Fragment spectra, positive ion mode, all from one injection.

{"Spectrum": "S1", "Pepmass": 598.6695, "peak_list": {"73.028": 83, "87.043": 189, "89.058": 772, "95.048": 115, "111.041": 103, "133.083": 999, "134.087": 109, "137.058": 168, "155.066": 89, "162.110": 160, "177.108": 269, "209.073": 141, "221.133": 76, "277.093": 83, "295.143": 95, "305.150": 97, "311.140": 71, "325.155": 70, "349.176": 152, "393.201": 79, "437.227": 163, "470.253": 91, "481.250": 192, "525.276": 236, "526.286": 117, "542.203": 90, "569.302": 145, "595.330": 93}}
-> By mass alone: 87.043 C4H7O2+, 73.028 C3H5O2+. Formula: undetermined. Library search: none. tR 284 s.

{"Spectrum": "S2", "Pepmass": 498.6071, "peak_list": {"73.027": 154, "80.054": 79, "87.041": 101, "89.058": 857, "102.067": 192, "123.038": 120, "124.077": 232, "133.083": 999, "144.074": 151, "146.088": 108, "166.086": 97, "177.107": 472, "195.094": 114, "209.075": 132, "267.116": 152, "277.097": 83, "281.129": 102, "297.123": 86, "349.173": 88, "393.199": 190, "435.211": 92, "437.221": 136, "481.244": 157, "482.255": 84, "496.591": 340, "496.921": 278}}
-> By mass alone: 124.077 C7H10NO+, 73.027 C3H5O2+. Formula: undetermined. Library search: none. tR 288 s.

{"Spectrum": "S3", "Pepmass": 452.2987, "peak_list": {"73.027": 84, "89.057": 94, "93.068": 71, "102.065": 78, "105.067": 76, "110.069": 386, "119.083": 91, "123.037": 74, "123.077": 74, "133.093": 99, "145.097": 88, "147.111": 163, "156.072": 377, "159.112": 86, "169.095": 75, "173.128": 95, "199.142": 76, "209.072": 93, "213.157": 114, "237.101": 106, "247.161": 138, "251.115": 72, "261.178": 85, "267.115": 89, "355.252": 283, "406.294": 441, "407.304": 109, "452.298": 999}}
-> Precursor loses CH2O2 to 406.294. By mass alone: 145.097 C6H13N2O2+, 73.027 C3H5O2+. Formula: undetermined. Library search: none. tR 298 s.

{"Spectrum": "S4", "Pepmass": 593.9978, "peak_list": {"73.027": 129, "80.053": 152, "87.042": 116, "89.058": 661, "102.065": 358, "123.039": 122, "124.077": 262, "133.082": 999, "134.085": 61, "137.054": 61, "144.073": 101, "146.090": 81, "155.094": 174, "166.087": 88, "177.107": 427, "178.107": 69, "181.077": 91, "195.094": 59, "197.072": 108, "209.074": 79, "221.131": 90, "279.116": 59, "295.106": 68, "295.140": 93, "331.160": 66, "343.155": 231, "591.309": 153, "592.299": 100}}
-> By mass alone: 124.077 C7H10NO+, 102.065 C3H8N3O+. Formula: undetermined. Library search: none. tR 298 s.

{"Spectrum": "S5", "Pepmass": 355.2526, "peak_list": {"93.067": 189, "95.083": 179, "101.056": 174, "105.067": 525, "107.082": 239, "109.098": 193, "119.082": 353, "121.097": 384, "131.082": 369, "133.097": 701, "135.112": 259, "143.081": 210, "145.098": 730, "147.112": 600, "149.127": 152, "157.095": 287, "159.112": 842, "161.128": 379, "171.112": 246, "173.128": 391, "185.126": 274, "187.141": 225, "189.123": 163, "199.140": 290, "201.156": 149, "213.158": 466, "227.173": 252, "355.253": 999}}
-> By mass alone: 149.127 C6H17N2O2+, 147.112 C6H15N2O2+. Formula candidates: C19H36N2O2P+ (74% of fragment height). If right, neutral C19H35N2O2P, [M+H]+. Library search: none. tR 302 s.

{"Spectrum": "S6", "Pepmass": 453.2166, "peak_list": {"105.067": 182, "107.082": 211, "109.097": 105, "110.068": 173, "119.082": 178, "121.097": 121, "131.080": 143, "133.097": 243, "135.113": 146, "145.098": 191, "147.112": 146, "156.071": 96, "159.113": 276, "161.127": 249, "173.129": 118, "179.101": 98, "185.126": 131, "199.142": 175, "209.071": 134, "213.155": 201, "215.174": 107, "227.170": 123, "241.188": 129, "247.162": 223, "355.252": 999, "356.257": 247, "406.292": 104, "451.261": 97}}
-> By mass alone: 147.112 C6H15N2O2+, 131.080 C5H11N2O2+, 121.097 C4H13N2O2+. Formula: undetermined. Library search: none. tR 302 s.

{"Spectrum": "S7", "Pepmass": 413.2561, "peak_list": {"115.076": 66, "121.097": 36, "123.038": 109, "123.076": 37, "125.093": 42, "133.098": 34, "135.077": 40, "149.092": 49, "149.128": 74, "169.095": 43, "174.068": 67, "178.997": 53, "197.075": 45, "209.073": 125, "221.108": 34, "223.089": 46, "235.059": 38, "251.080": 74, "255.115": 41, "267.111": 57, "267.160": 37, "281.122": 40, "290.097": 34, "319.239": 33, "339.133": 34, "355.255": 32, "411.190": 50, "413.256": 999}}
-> By mass alone: 149.128 C6H17N2O2+, 121.097 C4H13N2O2+. Formula: undetermined. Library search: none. tR 305 s.

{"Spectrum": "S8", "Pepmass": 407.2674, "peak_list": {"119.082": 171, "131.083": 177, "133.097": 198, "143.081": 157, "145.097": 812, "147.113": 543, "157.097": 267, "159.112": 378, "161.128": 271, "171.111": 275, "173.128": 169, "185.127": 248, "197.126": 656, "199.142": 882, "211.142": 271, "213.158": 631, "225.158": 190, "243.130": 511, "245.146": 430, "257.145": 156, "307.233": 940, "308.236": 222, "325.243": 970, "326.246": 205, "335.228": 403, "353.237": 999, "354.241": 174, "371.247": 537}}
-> Precursor loses 2 H2O to 371.247, 3 H2O to 353.237. By mass alone: 145.097 C6H13N2O2+, 133.097 C5H13N2O2+. Formula: undetermined. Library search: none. tR 307 s.

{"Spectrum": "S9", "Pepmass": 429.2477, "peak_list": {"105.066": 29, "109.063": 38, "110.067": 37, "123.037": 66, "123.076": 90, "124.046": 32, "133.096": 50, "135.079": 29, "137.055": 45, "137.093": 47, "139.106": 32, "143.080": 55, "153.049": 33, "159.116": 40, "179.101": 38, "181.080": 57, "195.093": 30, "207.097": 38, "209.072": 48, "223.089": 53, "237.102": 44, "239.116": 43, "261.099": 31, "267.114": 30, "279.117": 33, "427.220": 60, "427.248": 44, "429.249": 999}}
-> By mass alone: 133.096 C5H13N2O2+. Formula: undetermined. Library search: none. tR 308 s.

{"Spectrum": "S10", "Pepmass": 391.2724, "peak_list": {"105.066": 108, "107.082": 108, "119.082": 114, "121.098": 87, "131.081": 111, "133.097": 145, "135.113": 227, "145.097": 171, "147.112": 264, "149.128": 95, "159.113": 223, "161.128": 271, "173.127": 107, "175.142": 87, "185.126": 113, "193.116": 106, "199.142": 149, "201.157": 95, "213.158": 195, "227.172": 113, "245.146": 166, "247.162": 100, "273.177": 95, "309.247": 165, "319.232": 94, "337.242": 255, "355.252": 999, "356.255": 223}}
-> Precursor loses 2 H2O to 355.252, 3 H2O to 337.242. By mass alone: 149.128 C6H17N2O2+, 147.112 C6H15N2O2+, 131.081 C5H11N2O2+. Formula: undetermined. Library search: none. tR 309 s.

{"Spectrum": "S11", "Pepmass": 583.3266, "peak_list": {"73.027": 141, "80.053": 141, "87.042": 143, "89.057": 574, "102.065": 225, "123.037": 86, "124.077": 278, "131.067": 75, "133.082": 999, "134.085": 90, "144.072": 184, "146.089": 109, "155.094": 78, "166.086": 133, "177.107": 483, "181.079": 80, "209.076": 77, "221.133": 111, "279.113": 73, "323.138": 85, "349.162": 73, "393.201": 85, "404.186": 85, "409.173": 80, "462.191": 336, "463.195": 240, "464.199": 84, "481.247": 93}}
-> By mass alone: 124.077 C7H10NO+, 102.065 C3H8N3O+. Formula: undetermined. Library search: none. tR 311 s.

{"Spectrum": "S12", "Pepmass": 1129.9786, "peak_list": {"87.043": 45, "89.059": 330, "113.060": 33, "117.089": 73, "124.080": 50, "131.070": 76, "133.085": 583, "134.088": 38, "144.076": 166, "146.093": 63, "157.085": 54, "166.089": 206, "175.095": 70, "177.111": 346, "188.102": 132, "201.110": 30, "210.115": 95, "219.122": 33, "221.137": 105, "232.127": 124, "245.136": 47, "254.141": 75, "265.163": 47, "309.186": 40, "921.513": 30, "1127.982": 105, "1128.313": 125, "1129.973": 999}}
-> By mass alone: 144.076 C5H10N3O2+, 89.059 C4H9O2+, 87.043 C4H7O2+. Possible markers: 89.059 (polyethylene glycol unit). Formula: undetermined. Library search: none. tR 327 s.

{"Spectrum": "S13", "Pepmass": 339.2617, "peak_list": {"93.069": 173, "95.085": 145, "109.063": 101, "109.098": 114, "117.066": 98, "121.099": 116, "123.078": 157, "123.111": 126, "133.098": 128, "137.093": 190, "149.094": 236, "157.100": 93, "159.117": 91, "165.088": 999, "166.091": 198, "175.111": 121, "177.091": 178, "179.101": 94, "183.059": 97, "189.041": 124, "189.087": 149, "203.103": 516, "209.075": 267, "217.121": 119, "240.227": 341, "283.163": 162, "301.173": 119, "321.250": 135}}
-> Precursor loses H2O to 321.250. By mass alone: 95.085 C7H11+. Formula: undetermined. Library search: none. tR 340 s.

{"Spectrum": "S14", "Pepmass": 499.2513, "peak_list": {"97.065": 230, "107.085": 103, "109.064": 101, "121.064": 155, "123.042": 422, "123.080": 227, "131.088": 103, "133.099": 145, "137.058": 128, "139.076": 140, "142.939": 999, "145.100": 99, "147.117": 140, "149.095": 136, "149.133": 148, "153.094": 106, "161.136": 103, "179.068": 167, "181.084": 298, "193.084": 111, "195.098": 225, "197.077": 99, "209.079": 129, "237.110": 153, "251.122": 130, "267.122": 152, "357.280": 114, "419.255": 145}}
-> By mass alone: 149.133 C11H17+, 147.117 C11H15+. Formula: undetermined. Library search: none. tR 355 s.

{"Spectrum": "S15", "Pepmass": 391.2845, "peak_list": {"107.086": [206, "C8H11+"], "119.086": [241, "C9H11+"], "121.101": [122, "C9H13+"], "123.081": 173, "131.084": 160, "133.101": [277, "C10H13+"], "145.101": [698, "C11H13+"], "147.118": [931, "C11H15+"], "148.121": 127, "159.115": 260, "161.132": [307, "C12H17+"], "165.127": [136, "C11H17O+"], "197.134": [181, "C15H17+"], "199.148": [282, "C15H19+"], "211.150": [205, "C16H19+"], "213.163": [491, "C16H21+"], "235.146": 120, "243.137": 161, "307.243": [329, "C23H31+ (loss of CH8O4)"], "309.258": [464, "C23H33+ (loss of CH6O4)"], "325.254": [999, "C23H33O+ (loss of CH6O3)"], "326.258": 218, "335.239": 331, "337.251": [121, "C24H33O+ (loss of 3 H2O)"], "353.247": 372, "355.262": [221, "C24H35O2+ (loss of 2 H2O)"], "371.262": 176, "389.224": 150}}
-> [M+H]+ of C24H38O4; best candidate, uncertain: 12-Ketolithocholic acid, CC(CCC(=O)O)C1CCC2C3CCC4CC(O)CCC4(C)C3CC(=O)C12C. Likely class: Steroids and steroid derivatives. Estimated probability 0.51. tR 371 s.
Chance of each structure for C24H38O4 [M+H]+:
  12-Ketolithocholic acid, CC(CCC(=O)O)C1CCC2C3CCC4CC(O)CCC4(C)C3CC(=O)C12C: 51%
  7beta-Hydroxy-12-oxo-5beta-cholan-24-oic Acid, CC(CCC(=O)O)C1CCC2C3C(O)CC4CCCCC4(C)C3CC(=O)C12C: 4%
  none of these: 45%

{"Spectrum": "S16", "Pepmass": 589.3007, "peak_list": {"123.043": 97, "123.081": 31, "124.077": [51, "C7H10NO+"], "137.057": 78, "177.093": 31, "180.103": [566, "C10H14NO2+"], "181.086": [57, "C10H13O3+"], "181.105": 77, "193.087": 32, "197.079": 78, "211.098": 39, "237.108": [41, "C8H17N2O6+"], "251.125": [42, "C9H19N2O6+"], "255.121": 51, "295.160": 32, "297.126": 58, "299.141": 999, "300.144": 195, "301.157": 386, "302.161": 77, "303.171": [271, "C17H23N2O3+"], "304.173": 30, "311.145": 32, "329.155": [41, "C23H21O2+"], "464.220": 197, "465.226": 35, "466.230": 47, "587.299": 35}}
-> [M+H]+ of C33H40N4O6; a weak lead is C=CC1=C(C)C(Cc2[nH]c(Cc3[nH]c(C=C4NC(=O)C(C)=C4CC)c(C)c3CCC(=O)O)c(CCC(=O)O)c2C)NC1=O or something close to it. Likely class: Tetrapyrroles and derivatives. Estimated probability 0.51. tR 440 s.

{"Spectrum": "S17", "Pepmass": 697.4160, "peak_list": {"123.042": 55, "123.083": 20, "137.058": 34, "163.073": [16, "C8H12NaO2+"], "165.091": [17, "C10H13O2+"], "179.067": [17, "C8H12NaO3+"], "181.083": [15, "C8H14NaO3+"], "183.065": [20, "C9H11O4+"], "193.085": 16, "197.079": [23, "C8H14NaO4+"], "209.078": 45, "223.095": [22, "C10H16NaO4+"], "253.109": [16, "C13H17O5+"], "255.122": 23, "265.141": 17, "267.123": [26, "C14H19O5+"], "325.163": 22, "329.158": 19, "351.180": 19, "381.190": 17, "385.183": 15, "425.222": 16, "453.214": 15, "639.410": 29, "694.479": 41, "695.359": 15, "695.438": 27, "697.417": [999, "C35H62NaO12+ (precursor)"]}}
-> Likely formula C35H62O12 ([M+Na]+, ion C35H62NaO12+). This ion alone may not settle the call. Estimated probability 0.70. tR 454 s.

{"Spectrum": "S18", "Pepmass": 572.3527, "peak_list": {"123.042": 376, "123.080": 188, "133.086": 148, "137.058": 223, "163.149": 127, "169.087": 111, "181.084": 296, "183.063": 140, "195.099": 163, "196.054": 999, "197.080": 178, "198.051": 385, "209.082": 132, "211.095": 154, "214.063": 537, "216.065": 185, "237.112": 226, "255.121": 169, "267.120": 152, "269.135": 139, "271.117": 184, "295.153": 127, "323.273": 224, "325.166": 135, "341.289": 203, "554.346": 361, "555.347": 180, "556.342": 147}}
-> By mass alone: 163.149 C12H19+. Formula: undetermined. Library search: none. tR 456 s.

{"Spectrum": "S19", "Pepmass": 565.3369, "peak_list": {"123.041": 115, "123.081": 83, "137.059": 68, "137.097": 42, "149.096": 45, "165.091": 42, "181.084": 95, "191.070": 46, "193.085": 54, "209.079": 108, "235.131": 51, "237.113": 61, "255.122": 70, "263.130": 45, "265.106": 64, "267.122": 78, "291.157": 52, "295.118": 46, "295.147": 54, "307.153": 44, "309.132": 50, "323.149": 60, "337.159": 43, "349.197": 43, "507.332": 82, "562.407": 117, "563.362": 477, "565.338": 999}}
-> By mass alone: 137.097 C9H13O+. Formula: undetermined. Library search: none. tR 456 s.

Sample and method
Source: Homo sapiens
MS platform: maXis
Method: C18 RP-UHPLC, positive ESI, Bruker maXis Impact HD
Extract: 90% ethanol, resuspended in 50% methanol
Material: feces (swab extract)
Dataset: feeding study
Keywords: human, fecal, swab wash test
MassIVE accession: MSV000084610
